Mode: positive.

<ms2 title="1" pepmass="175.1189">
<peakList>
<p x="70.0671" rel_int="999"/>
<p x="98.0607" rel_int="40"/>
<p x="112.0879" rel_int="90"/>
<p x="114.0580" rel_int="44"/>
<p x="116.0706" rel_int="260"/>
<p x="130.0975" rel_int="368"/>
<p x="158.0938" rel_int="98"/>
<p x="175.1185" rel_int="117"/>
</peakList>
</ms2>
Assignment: Likely Arginine, NC(N)=NCCCC(N)C(=O)O (C6H14N4O2, [M+H]+). Some main peaks are unassigned, so the spectrum may be mixed. Eluted at 18 s.

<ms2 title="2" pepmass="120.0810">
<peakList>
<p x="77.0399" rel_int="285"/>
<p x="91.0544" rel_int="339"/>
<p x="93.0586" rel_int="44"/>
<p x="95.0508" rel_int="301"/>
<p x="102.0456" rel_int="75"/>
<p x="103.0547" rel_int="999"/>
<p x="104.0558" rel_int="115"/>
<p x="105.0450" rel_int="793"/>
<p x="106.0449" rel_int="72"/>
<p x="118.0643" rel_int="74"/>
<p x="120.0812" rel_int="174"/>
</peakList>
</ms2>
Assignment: Composition C8H10N+; not identified further. A better scan would help confirm this. Eluted at 33 s.

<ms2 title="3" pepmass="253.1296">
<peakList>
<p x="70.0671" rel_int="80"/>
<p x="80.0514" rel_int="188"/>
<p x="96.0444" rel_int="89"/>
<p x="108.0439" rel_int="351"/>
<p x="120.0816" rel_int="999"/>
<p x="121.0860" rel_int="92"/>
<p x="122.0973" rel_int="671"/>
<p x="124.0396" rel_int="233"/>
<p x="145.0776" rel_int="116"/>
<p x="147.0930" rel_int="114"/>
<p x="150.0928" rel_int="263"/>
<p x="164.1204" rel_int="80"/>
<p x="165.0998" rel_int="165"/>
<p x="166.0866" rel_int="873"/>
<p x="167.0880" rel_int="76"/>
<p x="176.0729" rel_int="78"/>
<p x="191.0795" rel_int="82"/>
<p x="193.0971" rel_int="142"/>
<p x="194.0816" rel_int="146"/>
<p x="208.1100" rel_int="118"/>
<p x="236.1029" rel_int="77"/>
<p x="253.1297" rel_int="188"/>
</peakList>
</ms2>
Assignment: Ion C11H17N4O3+, likely [M+H]+ of C11H16N4O3; structure open. (p = 0.84). Eluted at 41 s.
Annotated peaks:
  96.0444 = C5H6NO+
  108.0439 = C6H6NO+
  120.0816 = C8H10N+
  122.0973 = C8H12N+
  124.0396 = C6H6NO2+
  166.0866 = C9H12NO2+ loss of C2H5N3O
  193.0971 = C10H13N2O2+ loss of CH4N2O
  194.0816 = C10H12NO3+ loss of CH5N3
  236.1029 = C11H14N3O3+ loss of NH3
  253.1297 = C11H17N4O3+ precursor

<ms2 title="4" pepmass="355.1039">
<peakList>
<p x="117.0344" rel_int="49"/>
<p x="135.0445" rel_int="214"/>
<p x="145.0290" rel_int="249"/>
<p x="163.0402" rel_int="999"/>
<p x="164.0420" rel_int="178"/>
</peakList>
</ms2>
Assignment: Tentative composition C16H19O9+. Another ion of the same compound would help confirm this. Eluted at 141 s.

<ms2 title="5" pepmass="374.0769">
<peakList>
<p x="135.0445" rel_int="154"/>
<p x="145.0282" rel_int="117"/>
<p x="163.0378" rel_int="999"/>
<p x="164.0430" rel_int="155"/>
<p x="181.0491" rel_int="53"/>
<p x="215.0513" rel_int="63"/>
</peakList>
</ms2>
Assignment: No confident match or formula. Eluted at 147 s.

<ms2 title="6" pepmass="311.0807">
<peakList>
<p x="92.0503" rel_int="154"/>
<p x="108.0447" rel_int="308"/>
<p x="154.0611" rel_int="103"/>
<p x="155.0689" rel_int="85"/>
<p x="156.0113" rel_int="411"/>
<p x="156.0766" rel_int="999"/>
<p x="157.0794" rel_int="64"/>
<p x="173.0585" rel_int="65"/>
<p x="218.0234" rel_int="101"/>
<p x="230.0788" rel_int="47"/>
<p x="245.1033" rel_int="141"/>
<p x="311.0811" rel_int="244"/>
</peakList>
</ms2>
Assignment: Likely Sulfadimethoxine, COc1cc(NS(=O)(=O)c2ccc(N)cc2)nc(OC)n1 (C12H14N4O4S, [M+H]+). Class: Benzene and substituted derivatives. (p = 0.79). Eluted at 265 s.
Ranked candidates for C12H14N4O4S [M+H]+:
  79% Sulfadimethoxine, COc1cc(NS(=O)(=O)c2ccc(N)cc2)nc(OC)n1
  9% sulphamoprine, COc1cc(OC)nc(NS(=O)(=O)c2ccc(N)cc2)n1
  5% Sulfadoxine, COc1ncnc(NS(=O)(=O)c2ccc(N)cc2)c1OC
  7% none of these
Annotated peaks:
  92.0503 = C6H6N+
  108.0447 = C6H6NO+
  154.0611 = C6H8N3O2+
  156.0113 = C6H6NO2S+
  156.0766 = C6H10N3O2+
  218.0234 = C6H8N3O4S+ loss of C6H7N
  245.1033 = C12H13N4O2+ loss of H2O2S
  311.0811 = C12H15N4O4S+ precursor

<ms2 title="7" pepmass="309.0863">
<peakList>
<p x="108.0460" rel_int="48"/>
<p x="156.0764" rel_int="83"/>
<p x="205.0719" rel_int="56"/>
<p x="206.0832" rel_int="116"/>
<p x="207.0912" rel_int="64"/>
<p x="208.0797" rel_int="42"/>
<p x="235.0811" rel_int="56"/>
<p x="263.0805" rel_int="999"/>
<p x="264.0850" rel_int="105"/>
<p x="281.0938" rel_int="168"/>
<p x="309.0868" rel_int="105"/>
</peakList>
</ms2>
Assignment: Losses from the precursor: CH2O2 to 263.0805. Small ions: 156.0764 C6H10N3O2+. Formula candidates: C9H17N4O6S+, score 0.09. Eluted at 277 s.

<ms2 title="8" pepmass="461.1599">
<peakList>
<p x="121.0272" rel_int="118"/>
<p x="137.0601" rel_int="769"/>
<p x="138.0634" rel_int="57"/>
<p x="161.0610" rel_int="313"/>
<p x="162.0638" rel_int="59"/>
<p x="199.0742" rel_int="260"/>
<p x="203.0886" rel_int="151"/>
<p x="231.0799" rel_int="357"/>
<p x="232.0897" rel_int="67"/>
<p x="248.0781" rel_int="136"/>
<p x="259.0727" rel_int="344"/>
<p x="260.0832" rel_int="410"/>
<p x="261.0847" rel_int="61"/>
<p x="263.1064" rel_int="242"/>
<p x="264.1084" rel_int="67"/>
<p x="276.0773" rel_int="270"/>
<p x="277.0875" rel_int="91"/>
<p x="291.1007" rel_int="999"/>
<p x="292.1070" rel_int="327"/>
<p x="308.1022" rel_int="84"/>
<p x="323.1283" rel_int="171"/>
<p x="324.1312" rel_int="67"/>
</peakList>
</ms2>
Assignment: Ion C27H25O7+, likely [M+H]+ of C27H24O7; structure open. Eluted at 330 s.

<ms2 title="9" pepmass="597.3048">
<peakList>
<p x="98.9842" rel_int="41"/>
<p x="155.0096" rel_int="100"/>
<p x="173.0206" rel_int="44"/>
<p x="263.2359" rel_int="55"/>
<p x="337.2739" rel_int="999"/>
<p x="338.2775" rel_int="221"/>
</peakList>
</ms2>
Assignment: A weak lead: LPI 18:2, C27H49O12P, [M+H]+. (p = 0.67). Eluted at 402 s.
Annotated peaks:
  98.9842 = H4O4P+
  155.0096 = C3H8O5P+
  173.0206 = C3H10O6P+
  337.2739 = C21H37O3+

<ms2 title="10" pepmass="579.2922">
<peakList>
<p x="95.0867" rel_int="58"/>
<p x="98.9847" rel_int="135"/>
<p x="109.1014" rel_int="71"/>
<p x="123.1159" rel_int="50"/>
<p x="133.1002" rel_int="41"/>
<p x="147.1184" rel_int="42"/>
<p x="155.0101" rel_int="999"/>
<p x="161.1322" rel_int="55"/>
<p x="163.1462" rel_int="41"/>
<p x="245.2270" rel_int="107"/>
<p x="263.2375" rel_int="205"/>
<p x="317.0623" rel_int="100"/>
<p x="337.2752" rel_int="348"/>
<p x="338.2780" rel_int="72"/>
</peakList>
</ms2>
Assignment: Tentative composition C27H48O11P+. Class: Glycerophospholipids. (p = 0.80). Eluted at 404 s.
Annotated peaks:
  98.9847 = H4O4P+
  109.1014 = C8H13+
  155.0101 = C3H8O5P+
  161.1322 = C12H17+
  245.2270 = C18H29+
  263.2375 = C18H31O+
  317.0623 = C9H18O10P+
  337.2752 = C21H37O3+

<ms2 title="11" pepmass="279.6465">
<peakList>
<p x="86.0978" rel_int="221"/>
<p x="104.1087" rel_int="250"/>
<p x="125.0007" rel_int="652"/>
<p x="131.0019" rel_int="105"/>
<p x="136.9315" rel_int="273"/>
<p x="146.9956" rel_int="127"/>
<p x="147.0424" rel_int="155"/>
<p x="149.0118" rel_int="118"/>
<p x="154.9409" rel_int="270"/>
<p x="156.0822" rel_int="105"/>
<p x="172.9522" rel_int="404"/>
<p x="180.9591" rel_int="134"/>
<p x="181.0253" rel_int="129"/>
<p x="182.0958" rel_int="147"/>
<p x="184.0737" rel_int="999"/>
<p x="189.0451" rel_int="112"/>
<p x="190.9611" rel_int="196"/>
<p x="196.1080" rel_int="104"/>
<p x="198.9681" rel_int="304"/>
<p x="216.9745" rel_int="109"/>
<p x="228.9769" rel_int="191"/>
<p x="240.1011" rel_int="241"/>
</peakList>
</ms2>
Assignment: Reads as inorganic or metal-containing ion. A better scan would help confirm this. (p = 0.78). Eluted at 409 s.

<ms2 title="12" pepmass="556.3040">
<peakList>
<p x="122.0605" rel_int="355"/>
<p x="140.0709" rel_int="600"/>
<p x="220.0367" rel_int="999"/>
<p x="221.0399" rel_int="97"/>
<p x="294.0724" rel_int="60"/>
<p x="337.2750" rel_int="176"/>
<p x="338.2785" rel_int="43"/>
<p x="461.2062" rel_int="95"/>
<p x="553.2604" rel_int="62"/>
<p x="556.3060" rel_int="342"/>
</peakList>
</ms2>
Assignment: Small ions: 140.0709 C7H10NO2+, 122.0605 C7H8NO+. Eluted at 422 s.

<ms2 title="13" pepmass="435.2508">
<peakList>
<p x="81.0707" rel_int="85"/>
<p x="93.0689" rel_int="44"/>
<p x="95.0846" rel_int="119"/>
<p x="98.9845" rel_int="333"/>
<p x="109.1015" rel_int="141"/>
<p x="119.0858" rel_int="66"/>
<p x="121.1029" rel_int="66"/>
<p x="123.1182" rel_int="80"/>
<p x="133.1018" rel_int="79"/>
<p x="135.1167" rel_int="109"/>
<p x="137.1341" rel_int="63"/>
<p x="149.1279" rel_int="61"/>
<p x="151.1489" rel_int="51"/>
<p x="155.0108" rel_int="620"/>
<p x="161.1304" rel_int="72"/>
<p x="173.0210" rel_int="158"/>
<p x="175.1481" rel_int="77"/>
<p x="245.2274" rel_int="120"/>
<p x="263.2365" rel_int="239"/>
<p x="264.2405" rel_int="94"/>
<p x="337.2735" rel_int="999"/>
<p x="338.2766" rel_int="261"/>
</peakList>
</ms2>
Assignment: A weak lead: LPA 18:2, C21H39O7P, [M+H]+. (p = 0.58). Eluted at 437 s.
Annotated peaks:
  81.0707 = C6H9+
  98.9845 = H4O4P+
  109.1015 = C8H13+
  119.0858 = C9H11+
  133.1018 = C10H13+
  135.1167 = C10H15+
  151.1489 = C11H19+
  155.0108 = C3H8O5P+
  173.0210 = C3H10O6P+
  175.1481 = C13H19+
  245.2274 = C18H29+
  263.2365 = C18H31O+
  337.2735 = C21H37O3+ loss of H3PO4

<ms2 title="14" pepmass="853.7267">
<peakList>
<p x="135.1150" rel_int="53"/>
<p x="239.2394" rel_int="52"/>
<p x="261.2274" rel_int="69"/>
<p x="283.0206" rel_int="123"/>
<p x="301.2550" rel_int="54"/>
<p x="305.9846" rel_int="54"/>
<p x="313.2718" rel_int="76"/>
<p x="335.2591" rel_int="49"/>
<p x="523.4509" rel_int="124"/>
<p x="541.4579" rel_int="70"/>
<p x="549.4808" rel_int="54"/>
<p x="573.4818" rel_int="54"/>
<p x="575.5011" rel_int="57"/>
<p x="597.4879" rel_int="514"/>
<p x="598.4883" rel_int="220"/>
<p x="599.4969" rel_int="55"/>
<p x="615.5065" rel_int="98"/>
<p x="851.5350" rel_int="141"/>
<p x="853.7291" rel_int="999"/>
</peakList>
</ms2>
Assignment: Tentative composition C55H97O6+. A better scan would help confirm this. Eluted at 630 s.

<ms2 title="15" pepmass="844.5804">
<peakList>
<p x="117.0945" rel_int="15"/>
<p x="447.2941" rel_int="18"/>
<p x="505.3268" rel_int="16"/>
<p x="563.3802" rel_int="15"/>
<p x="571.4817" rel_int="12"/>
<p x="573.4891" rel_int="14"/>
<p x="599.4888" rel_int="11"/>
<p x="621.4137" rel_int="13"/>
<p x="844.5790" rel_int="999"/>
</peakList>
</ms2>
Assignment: Tentative composition C47H84NNaO8P+. Another ion of the same compound would help confirm this. Eluted at 632 s.

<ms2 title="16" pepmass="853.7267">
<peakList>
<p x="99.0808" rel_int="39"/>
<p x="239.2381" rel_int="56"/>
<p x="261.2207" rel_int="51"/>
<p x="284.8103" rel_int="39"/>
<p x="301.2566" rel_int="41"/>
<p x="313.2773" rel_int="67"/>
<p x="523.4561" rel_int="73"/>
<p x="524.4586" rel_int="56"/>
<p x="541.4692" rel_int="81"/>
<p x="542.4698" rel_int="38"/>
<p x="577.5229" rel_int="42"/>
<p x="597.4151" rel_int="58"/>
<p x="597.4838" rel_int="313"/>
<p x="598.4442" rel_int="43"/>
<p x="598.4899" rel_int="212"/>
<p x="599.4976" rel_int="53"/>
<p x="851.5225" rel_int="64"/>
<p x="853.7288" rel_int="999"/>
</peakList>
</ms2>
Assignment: Tentative composition C55H97O6+. Eluted at 633 s.

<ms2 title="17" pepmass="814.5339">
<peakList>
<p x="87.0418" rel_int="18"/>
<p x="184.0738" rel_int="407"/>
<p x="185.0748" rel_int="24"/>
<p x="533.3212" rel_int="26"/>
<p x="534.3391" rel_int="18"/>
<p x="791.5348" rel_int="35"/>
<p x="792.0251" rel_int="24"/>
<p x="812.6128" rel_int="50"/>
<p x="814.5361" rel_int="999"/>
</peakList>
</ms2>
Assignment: Tentative composition C45H78NNaO8P+. Another ion of the same compound would help confirm this. (p = 0.58). Eluted at 637 s.
Annotated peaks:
  533.3212 = C25H51NaO8P+
  814.5361 = C45H78NNaO8P+ precursor

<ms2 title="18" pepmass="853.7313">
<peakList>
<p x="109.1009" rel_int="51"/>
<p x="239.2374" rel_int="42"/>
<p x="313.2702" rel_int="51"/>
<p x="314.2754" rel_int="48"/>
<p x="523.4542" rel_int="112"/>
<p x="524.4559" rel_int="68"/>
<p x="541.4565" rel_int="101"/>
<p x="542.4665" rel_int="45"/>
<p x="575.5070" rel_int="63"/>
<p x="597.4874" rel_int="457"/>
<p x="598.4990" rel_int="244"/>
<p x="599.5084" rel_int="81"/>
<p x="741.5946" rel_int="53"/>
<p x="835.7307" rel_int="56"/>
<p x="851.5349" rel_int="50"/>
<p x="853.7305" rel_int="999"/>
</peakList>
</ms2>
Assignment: Tentative composition C55H97O6+. A better scan would help confirm this. Eluted at 637 s.

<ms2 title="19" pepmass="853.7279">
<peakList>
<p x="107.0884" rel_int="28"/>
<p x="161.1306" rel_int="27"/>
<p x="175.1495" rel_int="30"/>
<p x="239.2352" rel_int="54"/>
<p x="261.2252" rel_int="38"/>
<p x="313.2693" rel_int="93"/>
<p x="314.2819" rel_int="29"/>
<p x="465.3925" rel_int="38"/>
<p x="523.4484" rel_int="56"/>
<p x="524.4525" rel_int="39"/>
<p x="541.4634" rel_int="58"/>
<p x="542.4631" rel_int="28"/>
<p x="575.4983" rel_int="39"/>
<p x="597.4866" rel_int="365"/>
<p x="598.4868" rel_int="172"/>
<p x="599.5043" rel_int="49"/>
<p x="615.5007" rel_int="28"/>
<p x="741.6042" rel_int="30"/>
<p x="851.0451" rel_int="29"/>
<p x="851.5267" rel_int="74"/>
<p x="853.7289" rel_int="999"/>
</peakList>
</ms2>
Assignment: Tentative composition C55H97O6+. A better scan would help confirm this. Eluted at 640 s.

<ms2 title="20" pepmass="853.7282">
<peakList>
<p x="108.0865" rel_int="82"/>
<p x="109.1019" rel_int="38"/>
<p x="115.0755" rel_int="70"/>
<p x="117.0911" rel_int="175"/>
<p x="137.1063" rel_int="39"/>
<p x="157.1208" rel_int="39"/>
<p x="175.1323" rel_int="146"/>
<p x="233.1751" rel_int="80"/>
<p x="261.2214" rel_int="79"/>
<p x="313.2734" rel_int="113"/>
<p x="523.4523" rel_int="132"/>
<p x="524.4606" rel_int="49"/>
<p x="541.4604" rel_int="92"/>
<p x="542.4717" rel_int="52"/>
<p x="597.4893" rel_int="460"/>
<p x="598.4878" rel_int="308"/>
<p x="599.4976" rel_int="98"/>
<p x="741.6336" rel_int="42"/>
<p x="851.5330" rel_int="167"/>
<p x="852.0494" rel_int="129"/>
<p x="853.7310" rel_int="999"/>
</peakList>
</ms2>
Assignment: Tentative composition C55H97O6+. Eluted at 649 s.
Annotated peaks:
  109.1019 = C8H13+
  115.0755 = C6H11O2+
  117.0911 = C6H13O2+
  175.1323 = C9H19O3+
  233.1751 = C12H25O4+
  261.2214 = C18H29O+
  313.2734 = C19H37O3+
  523.4523 = C36H59O2+
  524.4606 = C36H60O2+•
  541.4604 = C36H61O3+
  542.4717 = C36H62O3+•
  597.4893 = C39H65O4+
  853.7310 = C55H97O6+ precursor

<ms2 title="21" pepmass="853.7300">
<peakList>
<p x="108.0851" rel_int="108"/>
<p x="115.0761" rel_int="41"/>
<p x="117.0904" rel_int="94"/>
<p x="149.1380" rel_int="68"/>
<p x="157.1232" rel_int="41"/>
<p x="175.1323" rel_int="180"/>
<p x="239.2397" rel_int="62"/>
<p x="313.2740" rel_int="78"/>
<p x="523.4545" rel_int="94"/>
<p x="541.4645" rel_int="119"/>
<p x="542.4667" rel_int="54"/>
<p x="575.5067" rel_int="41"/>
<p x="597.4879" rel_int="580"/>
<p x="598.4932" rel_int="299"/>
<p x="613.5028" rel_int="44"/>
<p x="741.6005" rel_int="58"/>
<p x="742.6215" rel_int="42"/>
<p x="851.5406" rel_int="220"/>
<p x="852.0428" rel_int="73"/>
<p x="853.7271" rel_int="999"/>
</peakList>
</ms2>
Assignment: Tentative composition C55H97O6+. Eluted at 650 s.

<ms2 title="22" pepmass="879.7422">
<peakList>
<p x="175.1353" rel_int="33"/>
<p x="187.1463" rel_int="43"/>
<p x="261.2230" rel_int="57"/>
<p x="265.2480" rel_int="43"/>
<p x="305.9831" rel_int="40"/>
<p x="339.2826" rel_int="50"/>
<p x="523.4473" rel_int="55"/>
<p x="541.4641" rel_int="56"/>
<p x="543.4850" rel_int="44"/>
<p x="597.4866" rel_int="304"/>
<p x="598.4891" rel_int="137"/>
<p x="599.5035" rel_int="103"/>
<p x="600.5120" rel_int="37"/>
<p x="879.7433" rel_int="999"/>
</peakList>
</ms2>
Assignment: Tentative composition C57H99O6+. A better scan would help confirm this. Eluted at 655 s.

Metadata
Source given for the study: food metagenome
Instrument: maXis
This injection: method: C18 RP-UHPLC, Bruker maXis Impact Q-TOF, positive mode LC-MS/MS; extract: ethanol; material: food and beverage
Dataset: Global Foodomics dataset 3500
